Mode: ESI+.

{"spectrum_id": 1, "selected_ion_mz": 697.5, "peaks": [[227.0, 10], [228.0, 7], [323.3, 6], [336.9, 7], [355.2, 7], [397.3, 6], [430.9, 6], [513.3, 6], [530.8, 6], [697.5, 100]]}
Likely inorganic or metal-containing ion. Observed at 588 s.

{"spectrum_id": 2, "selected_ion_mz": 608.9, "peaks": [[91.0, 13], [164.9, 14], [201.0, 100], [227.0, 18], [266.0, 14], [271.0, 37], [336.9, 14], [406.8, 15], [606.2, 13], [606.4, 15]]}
Likely inorganic or metal-containing ion. Observed at 604 s.

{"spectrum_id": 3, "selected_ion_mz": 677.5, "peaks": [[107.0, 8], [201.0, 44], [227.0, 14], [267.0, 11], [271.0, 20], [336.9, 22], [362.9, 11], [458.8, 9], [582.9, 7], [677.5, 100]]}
Likely inorganic or metal-containing ion. Observed at 625 s.
